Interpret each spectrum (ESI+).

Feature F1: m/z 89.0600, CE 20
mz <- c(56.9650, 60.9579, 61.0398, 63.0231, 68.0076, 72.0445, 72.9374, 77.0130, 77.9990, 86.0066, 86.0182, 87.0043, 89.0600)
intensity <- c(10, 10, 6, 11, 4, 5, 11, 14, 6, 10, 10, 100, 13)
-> The ion is C4H9O2+. Possibly formed in the source. Much of the strong signal is not assigned to this ion.

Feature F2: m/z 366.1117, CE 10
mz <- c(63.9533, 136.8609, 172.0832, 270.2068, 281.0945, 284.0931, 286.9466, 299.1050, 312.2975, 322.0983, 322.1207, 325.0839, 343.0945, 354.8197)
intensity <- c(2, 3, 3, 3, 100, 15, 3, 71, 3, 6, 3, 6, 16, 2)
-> The ion is C16H20N3O5S+. This scan alone may not settle the call.

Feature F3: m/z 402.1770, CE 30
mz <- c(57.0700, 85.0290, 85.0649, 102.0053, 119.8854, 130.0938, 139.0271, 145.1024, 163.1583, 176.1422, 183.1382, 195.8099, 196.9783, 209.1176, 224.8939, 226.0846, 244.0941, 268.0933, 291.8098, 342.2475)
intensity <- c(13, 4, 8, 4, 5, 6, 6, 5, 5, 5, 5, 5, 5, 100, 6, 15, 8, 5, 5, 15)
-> By mass alone: 85.0649 C5H9O+, 57.0700 C4H9+. Tentative formulas, best first: C18H28NO9+ (51% of fragment height). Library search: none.

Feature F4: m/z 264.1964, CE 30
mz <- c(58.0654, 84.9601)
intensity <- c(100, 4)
label <- c("C3H8N+", NA)
-> Tentatively Tramadol, COc1cccc(C2(O)CCCCC2CN(C)C)c1 or a related isomer (C16H25NO2, [M+H]+).
Chance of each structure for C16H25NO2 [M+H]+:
  Tramadol, COc1cccc(C2(O)CCCCC2CN(C)C)c1 0.33
  Desvenlafaxine, CN(C)CC(c1ccc(O)cc1)C1(O)CCCCC1 0.12
  CC1CCCC(CN(C)C)C1(O)c1cccc(O)c1 0.04
  something else 0.51

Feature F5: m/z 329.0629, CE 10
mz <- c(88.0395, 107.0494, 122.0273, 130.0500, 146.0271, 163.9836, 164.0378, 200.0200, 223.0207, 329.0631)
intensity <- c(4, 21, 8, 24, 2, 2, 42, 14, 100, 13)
label <- c("C3H6NO2+", "C7H7O+", "C3H8NO2S+", "C5H8NO3+ (loss of C8H9NOS2)", NA, NA, "C5H10NO3S+ (loss of C8H7NOS)", "C8H10NOS2+ (loss of C5H7NO3)", "C6H11N2O3S2+ (loss of C7H6O)", "C13H17N2O4S2+ (precursor)")
-> Likely formula C13H16N2O4S2 ([M+H]+, ion C13H17N2O4S2+). Likely class: Carboxylic acids and derivatives.

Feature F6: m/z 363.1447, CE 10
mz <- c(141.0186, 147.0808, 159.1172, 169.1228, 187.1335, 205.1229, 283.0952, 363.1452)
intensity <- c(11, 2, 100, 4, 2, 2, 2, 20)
label <- c("C6H5O4+", NA, "C12H15+", NA, NA, NA, NA, "C19H23O7+ (precursor)")
-> Best ion formula, uncertain: C19H23O7+.

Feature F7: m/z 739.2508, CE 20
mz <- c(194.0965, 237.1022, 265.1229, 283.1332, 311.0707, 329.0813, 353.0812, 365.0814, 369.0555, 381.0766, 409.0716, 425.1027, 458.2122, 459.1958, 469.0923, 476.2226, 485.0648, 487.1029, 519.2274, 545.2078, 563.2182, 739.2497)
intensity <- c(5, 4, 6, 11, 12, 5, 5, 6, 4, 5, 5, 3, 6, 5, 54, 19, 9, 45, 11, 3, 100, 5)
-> Mass differences fit C6H8O6 to 563.2182. Tentative formulas, best first: C40H39N2O12+ (96% of fragment height). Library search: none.

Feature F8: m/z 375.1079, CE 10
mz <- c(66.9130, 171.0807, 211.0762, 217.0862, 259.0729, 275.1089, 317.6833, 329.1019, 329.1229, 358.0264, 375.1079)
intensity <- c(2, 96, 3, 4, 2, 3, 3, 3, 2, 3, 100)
label <- c(NA, "C12H11O+", NA, NA, NA, NA, NA, NA, NA, NA, "C19H19O8+ (precursor)")
-> Best ion formula, uncertain: C19H19O8+.

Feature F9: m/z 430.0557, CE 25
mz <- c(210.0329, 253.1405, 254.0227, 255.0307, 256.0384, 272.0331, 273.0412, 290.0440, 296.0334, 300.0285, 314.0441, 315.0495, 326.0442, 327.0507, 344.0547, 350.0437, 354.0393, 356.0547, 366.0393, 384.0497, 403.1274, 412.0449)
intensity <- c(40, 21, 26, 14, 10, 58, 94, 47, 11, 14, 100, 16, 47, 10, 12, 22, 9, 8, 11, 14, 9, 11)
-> Mass differences fit CH2O2 to 384.0497, CH2O2 + H2O to 366.0393, C3H2O3 to 344.0547, C6H8O6 to 254.0227. No confident formula. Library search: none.

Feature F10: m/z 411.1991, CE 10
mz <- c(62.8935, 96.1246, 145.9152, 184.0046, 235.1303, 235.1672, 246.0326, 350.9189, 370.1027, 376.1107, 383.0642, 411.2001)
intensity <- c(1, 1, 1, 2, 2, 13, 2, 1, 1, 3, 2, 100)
label <- c(NA, NA, NA, NA, "C12H20NaO3+ (loss of C7H12O5)", "C13H24NaO2+ (loss of C6H8O6)", NA, NA, NA, NA, NA, "C19H32NaO8+ (precursor)")
-> Best ion formula, uncertain: C19H32NaO8+.

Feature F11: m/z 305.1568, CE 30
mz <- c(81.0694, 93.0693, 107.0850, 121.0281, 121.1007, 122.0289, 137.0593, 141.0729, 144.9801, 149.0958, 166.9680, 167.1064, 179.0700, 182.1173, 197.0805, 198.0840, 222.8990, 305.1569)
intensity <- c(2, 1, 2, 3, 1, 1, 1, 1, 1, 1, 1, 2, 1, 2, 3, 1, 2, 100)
label <- c("C6H9+", "C7H9+", "C8H11+ (loss of C4H15NaO7)", "C7H5O2+ (loss of C5H21NaO5)", "C9H13+ (loss of C3H13NaO7)", NA, "C8H9O2+ (loss of C4H17NaO5)", NA, NA, "C10H13O+ (loss of C2H13NaO6)", NA, "C10H15O2+ (loss of C2H11NaO5)", NA, NA, NA, NA, NA, "C12H26NaO7+ (precursor)")
-> Likely Hexaethylene glycol, OCCOCCOCCOCCOCCOCCO (C12H26O7, [M+Na]+). Likely class: Organooxygen compounds. Another ion of the same compound would help confirm this.

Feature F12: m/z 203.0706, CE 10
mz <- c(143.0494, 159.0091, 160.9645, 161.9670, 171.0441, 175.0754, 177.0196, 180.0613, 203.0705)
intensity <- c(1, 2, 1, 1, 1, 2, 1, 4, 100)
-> Best ion formula, uncertain: C12H11O3+. This spectrum alone may not be enough to confirm it.

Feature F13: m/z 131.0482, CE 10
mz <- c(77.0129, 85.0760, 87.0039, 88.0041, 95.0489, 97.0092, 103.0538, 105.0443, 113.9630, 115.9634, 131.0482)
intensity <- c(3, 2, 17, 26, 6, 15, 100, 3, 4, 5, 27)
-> Mass differences fit CO to 103.0538. By mass alone: 95.0489 C6H7O+. No confident formula. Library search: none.

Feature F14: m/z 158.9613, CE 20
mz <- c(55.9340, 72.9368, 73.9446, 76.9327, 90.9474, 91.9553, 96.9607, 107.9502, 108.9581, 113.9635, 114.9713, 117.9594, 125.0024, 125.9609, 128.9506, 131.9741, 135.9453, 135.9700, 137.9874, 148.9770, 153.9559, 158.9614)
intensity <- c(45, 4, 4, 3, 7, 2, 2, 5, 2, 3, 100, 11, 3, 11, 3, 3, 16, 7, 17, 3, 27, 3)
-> Likely inorganic or metal-containing ion.

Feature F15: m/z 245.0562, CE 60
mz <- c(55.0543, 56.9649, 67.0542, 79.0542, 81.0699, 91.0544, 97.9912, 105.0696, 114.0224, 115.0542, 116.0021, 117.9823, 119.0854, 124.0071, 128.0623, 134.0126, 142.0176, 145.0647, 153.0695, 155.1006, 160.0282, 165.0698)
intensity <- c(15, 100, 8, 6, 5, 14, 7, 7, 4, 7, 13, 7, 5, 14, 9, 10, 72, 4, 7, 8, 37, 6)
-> By mass alone: 115.0542 C9H7+, 105.0696 C8H9+, 91.0544 C7H7+, 79.0542 C6H7+, 67.0542 C5H7+, 55.0543 C4H7+. No confident formula. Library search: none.

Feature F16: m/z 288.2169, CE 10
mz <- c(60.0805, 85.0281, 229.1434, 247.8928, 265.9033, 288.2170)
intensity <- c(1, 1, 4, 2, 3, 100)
label <- c("C3H10N+", "C4H5O2+", "C12H21O4+ (loss of C3H9N)", NA, NA, "C15H30NO4+ (precursor)")
-> Best ion formula, uncertain: C15H30NO4+. Likely class: Fatty Acyls.

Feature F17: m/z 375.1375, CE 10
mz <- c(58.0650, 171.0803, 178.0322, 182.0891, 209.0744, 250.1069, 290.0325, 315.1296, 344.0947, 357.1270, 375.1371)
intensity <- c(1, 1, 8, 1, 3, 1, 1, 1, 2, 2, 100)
label <- c("C3H8N+", "C12H11O+", "C9H8NOS+ (loss of C10H15NO3)", NA, "C10H13N2OS+ (loss of C9H10O3)", "C13H16NO4+ (loss of C6H7NS)", NA, "C18H21NO2S+•", "C18H18NO4S+ (loss of CH5N)", "C19H21N2O3S+ (loss of H2O)", "C19H23N2O4S+ (precursor)")
-> Likely formula C19H22N2O4S ([M+H]+, ion C19H23N2O4S+). This scan alone may not settle the call.

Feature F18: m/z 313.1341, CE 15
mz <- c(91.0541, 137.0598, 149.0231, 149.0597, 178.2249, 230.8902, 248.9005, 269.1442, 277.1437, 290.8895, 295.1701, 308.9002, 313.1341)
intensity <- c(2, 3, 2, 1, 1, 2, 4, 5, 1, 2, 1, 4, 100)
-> Mass differences fit CO2 to 269.1442. By mass alone: 91.0541 C7H7+. Often a marker: 91.0541 (benzyl or tropylium); isomers are possible. No confident formula. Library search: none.

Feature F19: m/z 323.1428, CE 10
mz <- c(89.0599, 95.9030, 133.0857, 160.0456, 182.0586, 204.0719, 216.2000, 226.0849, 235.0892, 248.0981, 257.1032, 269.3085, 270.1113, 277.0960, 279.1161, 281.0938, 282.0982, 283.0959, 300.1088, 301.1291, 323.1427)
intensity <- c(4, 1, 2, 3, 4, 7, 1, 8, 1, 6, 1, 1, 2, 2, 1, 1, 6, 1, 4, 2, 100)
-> Probably not a sample metabolite as such: iron adduct ion, FeC15H27N2O2+. This scan alone may not settle the call.

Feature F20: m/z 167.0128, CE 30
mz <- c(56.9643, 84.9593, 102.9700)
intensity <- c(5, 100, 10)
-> Probably not a sample metabolite as such: calcium adduct ion, CaC5H7N2O2+.

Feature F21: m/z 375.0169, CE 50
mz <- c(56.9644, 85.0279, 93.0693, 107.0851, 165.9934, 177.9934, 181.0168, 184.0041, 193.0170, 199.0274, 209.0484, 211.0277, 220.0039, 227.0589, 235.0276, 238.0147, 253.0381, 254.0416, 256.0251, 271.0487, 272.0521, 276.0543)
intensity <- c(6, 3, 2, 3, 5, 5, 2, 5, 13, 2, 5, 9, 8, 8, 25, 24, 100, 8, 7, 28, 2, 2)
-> Tentative formulas, best first: C9H15N2O10S2+ (84% of fragment height). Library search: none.

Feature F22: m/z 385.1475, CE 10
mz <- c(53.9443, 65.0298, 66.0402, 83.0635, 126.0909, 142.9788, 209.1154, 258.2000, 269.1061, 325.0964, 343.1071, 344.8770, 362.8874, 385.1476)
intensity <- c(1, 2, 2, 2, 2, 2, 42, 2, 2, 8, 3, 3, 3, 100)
label <- c(NA, NA, NA, NA, NA, NA, "C10H18NaO3+ (loss of C6H8O6)", NA, NA, NA, NA, NA, NA, "C16H26NaO9+ (precursor)")
-> Best ion formula, uncertain: C16H26NaO9+.

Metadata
Organism listed for the study: Homo sapiens
Project: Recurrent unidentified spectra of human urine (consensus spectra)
